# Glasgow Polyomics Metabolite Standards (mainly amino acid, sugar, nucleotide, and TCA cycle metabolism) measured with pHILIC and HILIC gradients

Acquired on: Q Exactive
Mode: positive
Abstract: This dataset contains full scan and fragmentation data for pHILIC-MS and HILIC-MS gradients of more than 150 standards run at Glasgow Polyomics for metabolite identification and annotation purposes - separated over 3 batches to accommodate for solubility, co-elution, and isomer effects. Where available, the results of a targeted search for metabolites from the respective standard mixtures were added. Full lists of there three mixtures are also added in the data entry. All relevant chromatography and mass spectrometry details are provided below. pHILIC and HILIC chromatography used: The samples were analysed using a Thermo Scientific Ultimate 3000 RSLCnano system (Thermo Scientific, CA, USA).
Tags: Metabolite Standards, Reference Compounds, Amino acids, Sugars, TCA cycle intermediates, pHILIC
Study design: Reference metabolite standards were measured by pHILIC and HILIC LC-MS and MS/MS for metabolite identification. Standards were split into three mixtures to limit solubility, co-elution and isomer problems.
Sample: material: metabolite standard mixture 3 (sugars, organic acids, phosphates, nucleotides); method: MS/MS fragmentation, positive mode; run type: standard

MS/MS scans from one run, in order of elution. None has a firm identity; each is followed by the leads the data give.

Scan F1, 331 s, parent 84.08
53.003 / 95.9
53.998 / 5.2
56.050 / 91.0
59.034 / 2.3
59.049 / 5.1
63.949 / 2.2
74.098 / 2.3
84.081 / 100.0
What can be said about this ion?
Small ions: 56.050 C3H6N+. Formula: undetermined. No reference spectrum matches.

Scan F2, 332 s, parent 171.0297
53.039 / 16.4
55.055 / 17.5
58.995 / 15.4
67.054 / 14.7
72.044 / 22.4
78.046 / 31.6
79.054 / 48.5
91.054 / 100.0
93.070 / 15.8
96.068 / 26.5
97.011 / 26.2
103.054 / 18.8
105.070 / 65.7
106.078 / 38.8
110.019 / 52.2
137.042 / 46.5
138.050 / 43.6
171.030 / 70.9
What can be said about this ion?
Small ions: 67.054 C5H7+, 53.039 C4H5+. Formula: undetermined. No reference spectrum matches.

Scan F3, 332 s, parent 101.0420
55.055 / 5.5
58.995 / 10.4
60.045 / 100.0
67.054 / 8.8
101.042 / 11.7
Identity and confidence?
Small ions: 67.054 C5H7+, 55.055 C4H7+. Formula: undetermined. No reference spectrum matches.

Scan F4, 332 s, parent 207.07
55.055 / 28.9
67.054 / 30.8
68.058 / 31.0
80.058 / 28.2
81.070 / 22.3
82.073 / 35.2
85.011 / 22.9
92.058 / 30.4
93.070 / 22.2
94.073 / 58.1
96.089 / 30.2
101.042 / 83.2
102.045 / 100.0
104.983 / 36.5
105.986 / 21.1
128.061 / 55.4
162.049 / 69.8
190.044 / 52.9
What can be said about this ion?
Small ions: 81.070 C6H9+, 67.054 C5H7+, 55.055 C4H7+. Formula: undetermined. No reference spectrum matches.

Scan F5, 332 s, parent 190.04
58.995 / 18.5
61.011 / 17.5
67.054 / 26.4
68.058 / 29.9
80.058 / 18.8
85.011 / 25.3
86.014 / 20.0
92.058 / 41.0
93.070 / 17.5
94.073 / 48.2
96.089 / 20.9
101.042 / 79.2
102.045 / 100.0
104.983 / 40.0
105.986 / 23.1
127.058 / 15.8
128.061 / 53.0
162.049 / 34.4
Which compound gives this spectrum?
Formula: undetermined. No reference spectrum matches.

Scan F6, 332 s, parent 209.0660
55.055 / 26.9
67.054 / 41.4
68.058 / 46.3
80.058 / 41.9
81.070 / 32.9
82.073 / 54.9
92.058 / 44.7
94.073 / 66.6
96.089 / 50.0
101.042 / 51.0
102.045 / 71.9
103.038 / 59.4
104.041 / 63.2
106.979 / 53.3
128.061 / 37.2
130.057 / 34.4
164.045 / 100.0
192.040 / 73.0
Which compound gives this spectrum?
Formula: undetermined. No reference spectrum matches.

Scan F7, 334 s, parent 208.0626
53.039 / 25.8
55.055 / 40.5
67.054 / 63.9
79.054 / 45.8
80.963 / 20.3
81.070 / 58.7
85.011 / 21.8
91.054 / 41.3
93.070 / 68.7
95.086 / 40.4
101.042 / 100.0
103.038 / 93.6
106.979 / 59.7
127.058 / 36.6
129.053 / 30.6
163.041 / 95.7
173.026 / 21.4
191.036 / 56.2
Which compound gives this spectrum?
Small ions: 93.070 C7H9+, 81.070 C6H9+, 67.054 C5H7+. Formula: undetermined. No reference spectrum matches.

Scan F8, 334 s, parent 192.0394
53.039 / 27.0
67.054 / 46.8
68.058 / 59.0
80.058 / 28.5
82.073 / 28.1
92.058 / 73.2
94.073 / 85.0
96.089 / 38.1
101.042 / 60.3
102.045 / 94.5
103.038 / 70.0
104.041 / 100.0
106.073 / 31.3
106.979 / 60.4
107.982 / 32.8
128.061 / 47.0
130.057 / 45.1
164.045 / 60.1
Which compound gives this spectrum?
Small ions: 53.039 C4H5+. Formula: undetermined. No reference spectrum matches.

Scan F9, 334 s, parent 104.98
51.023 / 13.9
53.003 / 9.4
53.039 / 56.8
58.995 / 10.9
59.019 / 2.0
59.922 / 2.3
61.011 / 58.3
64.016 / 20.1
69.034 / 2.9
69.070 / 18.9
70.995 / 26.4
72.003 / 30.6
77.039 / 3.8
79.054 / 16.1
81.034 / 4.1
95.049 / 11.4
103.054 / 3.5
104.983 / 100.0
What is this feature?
Formula: undetermined. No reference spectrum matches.

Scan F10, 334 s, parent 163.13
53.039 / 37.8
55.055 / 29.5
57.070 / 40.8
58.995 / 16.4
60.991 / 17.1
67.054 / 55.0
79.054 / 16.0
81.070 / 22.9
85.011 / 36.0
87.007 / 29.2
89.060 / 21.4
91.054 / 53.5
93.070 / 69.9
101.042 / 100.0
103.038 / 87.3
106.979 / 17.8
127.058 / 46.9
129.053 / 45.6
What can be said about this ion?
Small ions: 89.060 C4H9O2+. Often a marker: 89.060 (polyethylene glycol unit); isomers are possible. Formula: undetermined. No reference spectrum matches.

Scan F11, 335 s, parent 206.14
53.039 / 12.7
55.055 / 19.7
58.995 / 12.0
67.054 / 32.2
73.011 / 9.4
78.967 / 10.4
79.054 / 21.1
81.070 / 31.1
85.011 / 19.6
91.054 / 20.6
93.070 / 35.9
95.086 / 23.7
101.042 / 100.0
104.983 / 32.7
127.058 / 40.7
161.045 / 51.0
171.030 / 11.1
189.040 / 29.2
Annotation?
Small ions: 55.055 C4H7+. Formula: undetermined. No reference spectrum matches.

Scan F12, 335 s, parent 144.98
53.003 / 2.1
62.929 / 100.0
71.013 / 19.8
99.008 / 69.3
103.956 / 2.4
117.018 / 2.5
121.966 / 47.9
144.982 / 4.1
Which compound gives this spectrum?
Likely inorganic or metal-containing ion. Confidence 0.80.

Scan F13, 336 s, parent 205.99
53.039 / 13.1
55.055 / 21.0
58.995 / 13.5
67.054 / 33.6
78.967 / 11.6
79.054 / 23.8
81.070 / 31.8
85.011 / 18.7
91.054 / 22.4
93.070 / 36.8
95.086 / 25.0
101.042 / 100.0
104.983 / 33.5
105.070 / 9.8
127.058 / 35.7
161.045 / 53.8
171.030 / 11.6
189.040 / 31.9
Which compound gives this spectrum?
Formula: undetermined. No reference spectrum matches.

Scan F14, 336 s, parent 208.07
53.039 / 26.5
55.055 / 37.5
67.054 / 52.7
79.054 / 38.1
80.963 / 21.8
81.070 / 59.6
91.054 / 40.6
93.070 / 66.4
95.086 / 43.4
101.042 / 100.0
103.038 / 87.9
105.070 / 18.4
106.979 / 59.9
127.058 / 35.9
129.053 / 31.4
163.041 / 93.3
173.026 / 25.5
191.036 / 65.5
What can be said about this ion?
Small ions: 81.070 C6H9+, 79.054 C6H7+, 67.054 C5H7+. Formula: undetermined. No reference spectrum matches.

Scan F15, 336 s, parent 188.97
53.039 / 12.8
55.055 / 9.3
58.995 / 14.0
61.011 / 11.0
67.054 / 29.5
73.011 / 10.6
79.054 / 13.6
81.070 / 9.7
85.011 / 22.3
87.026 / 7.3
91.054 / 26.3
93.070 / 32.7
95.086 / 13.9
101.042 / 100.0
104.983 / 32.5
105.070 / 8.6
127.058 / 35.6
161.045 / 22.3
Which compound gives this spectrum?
Formula: undetermined. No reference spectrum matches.

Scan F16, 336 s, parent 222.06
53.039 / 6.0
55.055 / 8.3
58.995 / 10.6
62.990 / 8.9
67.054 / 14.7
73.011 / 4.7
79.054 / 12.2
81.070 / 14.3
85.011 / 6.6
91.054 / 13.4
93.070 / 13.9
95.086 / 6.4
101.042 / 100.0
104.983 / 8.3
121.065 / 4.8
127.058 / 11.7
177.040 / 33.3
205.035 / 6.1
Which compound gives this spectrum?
Small ions: 93.070 C7H9+, 81.070 C6H9+, 67.054 C5H7+. Formula: undetermined. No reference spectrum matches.

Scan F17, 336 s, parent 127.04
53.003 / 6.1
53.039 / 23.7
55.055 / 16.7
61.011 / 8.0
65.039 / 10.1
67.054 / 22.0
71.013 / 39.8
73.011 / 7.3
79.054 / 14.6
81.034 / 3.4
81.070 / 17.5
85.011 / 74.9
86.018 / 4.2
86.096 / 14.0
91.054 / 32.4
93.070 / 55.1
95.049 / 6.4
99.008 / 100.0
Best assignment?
Small ions: 99.008 C4H3O3+, 71.013 C3H3O2+, 53.039 C4H5+. Formula: undetermined. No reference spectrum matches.

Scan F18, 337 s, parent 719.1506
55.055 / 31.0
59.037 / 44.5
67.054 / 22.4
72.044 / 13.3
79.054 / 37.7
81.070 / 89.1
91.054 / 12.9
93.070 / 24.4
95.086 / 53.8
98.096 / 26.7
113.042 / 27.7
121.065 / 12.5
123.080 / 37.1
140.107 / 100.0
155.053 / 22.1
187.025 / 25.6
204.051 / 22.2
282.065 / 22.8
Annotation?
Small ions: 140.107 C8H14NO+, 95.086 C7H11+, 81.070 C6H9+. Formula: undetermined. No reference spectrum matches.

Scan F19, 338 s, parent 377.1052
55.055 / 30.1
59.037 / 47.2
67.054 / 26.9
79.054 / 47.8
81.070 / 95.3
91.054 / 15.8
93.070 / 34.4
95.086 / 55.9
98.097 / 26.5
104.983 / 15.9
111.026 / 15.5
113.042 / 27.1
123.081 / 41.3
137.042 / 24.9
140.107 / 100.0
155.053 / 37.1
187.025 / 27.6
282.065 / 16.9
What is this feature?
Small ions: 140.107 C8H14NO+, 95.086 C7H11+, 81.070 C6H9+. Formula: undetermined. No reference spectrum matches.

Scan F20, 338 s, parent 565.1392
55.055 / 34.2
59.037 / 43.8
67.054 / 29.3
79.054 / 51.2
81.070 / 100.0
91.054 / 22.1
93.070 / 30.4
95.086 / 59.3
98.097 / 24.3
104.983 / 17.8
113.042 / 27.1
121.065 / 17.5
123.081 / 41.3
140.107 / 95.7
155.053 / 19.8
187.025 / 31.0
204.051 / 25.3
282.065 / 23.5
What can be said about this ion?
Small ions: 140.107 C8H14NO+, 95.086 C7H11+, 81.070 C6H9+. Formula: undetermined. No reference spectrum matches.

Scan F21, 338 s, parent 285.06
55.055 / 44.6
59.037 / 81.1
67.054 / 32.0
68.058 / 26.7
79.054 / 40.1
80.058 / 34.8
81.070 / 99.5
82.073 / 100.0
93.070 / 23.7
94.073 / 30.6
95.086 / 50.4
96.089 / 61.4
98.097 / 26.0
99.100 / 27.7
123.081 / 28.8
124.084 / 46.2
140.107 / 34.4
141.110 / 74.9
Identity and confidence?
Small ions: 95.086 C7H11+, 81.070 C6H9+, 55.055 C4H7+. Formula: undetermined. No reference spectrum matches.

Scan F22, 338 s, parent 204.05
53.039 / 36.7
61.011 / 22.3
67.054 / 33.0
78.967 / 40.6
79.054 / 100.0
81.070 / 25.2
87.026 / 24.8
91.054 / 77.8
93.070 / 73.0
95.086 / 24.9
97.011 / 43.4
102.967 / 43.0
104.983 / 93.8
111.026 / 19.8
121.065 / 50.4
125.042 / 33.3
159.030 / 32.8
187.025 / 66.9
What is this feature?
Small ions: 53.039 C4H5+. Formula: undetermined. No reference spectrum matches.

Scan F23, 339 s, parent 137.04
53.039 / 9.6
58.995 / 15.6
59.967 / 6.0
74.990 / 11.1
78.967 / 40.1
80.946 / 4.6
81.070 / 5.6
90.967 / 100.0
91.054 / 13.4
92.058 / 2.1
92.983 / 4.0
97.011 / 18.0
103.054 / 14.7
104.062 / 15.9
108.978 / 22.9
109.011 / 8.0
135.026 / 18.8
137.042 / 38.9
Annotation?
Formula: undetermined. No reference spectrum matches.

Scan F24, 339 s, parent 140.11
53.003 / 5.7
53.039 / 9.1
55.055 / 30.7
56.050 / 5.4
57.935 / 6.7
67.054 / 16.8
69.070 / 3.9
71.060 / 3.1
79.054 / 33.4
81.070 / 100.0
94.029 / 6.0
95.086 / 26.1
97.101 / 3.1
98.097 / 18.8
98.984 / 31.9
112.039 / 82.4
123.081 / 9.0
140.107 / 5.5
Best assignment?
Formula: undetermined. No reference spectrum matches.

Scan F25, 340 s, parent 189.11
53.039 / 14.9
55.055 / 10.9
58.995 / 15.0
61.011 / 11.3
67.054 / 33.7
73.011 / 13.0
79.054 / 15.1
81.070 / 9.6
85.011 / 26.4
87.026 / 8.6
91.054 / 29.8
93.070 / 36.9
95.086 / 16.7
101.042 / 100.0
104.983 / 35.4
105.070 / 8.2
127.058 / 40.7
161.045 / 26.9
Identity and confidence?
Formula: undetermined. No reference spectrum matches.
